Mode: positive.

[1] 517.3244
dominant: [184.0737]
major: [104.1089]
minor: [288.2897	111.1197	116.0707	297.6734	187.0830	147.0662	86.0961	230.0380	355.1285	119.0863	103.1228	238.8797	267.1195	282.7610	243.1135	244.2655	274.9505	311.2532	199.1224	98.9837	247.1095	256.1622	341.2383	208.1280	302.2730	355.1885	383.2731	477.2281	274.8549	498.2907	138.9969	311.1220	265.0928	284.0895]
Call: By mass alone: 119.0863 C9H11+, 116.0707 C5H10NO2+, 103.1228 C5H15N2+, 86.0961 C5H12N+. tR 6.0 min.

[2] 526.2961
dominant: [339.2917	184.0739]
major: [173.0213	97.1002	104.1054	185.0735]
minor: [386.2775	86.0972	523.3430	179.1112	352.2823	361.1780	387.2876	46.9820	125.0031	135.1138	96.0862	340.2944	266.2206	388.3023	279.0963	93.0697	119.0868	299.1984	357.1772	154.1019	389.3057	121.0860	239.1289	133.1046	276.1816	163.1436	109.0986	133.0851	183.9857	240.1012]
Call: By mass alone: 163.1436 C7H19N2O2+, 121.0860 C5H13O3+, 97.1002 C7H13+, 93.0697 C7H9+, 86.0972 C5H12N+. tR 6.5 min.

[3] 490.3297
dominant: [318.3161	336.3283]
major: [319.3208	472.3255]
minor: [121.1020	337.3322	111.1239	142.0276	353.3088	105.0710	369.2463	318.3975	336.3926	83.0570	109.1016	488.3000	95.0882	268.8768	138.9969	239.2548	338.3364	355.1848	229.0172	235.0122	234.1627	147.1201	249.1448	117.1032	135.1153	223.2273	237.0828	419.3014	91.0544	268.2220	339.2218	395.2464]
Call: A weak lead: LPE O-20:3, C25H48NO6P, [M+H]+. tR 7.3 min.

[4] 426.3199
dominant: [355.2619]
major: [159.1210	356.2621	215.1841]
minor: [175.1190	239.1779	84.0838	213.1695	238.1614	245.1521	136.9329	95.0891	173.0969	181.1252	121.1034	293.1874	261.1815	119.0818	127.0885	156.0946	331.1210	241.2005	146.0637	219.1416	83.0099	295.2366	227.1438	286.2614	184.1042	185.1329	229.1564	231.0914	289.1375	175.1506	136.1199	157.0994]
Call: Tentatively cholic acid, CC(CCC(=O)O)C1CCC2C3C(O)CC4CC(O)CCC4(C)C3CC(O)C12C or a related isomer (C24H40O5, [M+NH4]+). Some main peaks are unassigned, so the spectrum may be mixed. tR 5.5 min.

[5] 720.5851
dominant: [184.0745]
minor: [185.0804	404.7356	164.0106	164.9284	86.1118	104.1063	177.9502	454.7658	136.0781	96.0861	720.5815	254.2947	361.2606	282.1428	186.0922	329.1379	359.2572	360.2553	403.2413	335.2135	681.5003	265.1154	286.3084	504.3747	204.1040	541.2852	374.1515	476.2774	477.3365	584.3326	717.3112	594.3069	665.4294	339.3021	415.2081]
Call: Ion formula probably C40H83NO7P+. This scan alone may not settle the call. Confidence 0.58. tR 6.8 min.
Fragment ions: 104.1063 = C5H14NO+; 164.0106 = C4H7NO4P+; 186.0922 = C12H12NO+; 286.3084 = C18H40NO+; 339.3021 = C25H39+; 359.2572 = C23H35O3+; 477.3365 = C25H50O6P+; 720.5815 = C40H83NO7P+ (precursor)

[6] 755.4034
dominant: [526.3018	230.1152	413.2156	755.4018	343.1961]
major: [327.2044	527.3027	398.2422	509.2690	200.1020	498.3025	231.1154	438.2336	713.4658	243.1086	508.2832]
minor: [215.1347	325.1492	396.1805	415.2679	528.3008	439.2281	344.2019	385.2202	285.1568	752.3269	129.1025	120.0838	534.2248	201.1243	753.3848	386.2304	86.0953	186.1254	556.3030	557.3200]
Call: By mass alone: 129.1025 C6H13N2O+, 86.0953 C5H12N+. tR 3.1 min.

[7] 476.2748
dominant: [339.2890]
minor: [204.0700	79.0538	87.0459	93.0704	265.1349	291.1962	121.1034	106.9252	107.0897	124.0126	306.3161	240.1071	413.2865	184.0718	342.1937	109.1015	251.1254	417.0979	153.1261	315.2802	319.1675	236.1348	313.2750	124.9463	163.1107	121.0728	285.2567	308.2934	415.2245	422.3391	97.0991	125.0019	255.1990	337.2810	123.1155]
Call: Ion formula C21H44NNaO7P+; adduct and structure open. This scan alone may not settle the call. tR 6.8 min.

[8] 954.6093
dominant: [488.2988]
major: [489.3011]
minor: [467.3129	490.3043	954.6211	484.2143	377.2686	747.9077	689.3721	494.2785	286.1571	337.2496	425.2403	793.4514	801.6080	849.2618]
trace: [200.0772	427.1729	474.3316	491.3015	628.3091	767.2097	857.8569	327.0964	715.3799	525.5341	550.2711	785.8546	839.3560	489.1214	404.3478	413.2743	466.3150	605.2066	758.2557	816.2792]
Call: Ion formula probably C52H86N2NaO12+. What was isolated is the M+1 isotope of that ion. Confidence 0.79. tR 5.1 min.

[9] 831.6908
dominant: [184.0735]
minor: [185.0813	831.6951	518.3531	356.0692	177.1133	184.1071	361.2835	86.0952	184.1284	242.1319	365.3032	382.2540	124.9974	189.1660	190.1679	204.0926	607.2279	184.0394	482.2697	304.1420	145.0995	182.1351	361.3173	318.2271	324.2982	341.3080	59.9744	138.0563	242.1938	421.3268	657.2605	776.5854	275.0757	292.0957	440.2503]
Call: C47H96N2O7P+; most likely C47H95N2O7P as [M+H]+. No structure assigned. This scan alone may not settle the call. Confidence 0.72. tR 7.3 min.
Fragment ions: 124.9974 = C4HN2O3+; 184.0394 = C11H6NO2+; 185.0813 = C9H13O4+; 361.2835 = C22H37N2O2+; 365.3032 = C23H41O3+; 831.6951 = C47H96N2O7P+ (precursor)

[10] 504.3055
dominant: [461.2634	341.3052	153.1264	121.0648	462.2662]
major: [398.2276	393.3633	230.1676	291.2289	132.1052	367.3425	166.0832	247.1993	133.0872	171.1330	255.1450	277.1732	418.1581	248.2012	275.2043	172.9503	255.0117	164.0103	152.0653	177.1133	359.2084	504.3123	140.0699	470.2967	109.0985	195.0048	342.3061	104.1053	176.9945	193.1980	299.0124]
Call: A weak lead: LPE 18:0, C23H48NO7P, [M+Na]+. Confidence 0.57. tR 7.4 min.
Fragment ions: 121.0648 = C8H9O+; 140.0699 = C7H10NO2+; 153.1264 = C10H17O+; 166.0832 = C7H13NNaO2+; 248.2012 = C16H26NO+; 291.2289 = C17H32NaO2+; 341.3052 = C21H41O3+; 461.2634 = C21H43NaO7P+

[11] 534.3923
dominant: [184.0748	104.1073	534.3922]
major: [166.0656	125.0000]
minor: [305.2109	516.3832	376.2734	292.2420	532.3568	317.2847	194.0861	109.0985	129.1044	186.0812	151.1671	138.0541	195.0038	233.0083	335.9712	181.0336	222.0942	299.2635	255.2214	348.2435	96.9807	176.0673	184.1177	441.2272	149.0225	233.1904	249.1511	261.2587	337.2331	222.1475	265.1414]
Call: A weak lead: LPC O-20:2, C28H56NO6P, [M+H]+. Confidence 0.57. tR 7.3 min.
Fragment ions: 104.1073 = C5H14NO+; 125.0000 = C2H6O4P+; 138.0541 = C7H8NO2+; 149.0225 = C8H5O3+; 166.0656 = C12H8N+; 195.0038 = C5H8O6P+; 222.1475 = C13H20NO2+; 233.1904 = C16H25O+; 261.2587 = C19H33+; 516.3832 = C28H55NO5P+; 534.3922 = C28H57NO6P+ (precursor)

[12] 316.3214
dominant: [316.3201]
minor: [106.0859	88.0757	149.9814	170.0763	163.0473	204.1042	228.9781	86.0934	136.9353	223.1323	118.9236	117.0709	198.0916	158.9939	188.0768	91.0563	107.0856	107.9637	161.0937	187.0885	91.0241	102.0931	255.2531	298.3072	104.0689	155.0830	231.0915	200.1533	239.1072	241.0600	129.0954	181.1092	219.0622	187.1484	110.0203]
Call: Ion formula probably C19H42NO2+. Some main peaks are unassigned, so the spectrum may be mixed. tR 6.1 min.

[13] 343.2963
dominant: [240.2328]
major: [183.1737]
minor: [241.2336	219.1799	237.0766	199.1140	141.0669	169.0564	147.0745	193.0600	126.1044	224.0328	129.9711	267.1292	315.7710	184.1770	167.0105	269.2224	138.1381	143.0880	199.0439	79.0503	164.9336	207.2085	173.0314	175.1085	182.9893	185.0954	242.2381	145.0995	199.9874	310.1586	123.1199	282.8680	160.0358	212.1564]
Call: Ion formula probably C19H39N2O3+. Some main peaks are unassigned, so the spectrum may be mixed. tR 5.5 min.

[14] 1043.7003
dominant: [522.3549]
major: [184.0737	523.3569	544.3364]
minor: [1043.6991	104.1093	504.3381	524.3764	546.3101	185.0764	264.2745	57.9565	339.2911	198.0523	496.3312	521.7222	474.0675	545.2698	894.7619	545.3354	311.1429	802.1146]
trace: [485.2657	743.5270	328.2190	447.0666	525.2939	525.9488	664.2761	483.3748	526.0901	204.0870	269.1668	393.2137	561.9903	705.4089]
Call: Ion formula probably C52H105N2O14P2+. This scan alone may not settle the call. Some main peaks are unassigned, so the spectrum may be mixed. tR 6.9 min.

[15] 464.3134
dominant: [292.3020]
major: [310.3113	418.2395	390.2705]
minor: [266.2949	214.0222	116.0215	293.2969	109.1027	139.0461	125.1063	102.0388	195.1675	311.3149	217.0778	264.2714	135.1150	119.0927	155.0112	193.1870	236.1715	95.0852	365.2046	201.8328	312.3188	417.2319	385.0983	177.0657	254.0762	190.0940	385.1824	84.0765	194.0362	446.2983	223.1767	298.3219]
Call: Ion formula C23H47NO6P+; adduct and structure open. This scan alone may not settle the call. tR 7.0 min.

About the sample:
Study organism: Pseudomonas aeruginosa group
Acquired on: maXis
Health: cystic fibrosis
Material: sputum (uncultured)
Study: WinCF pH Experiments
Tags: cystic fibrosis
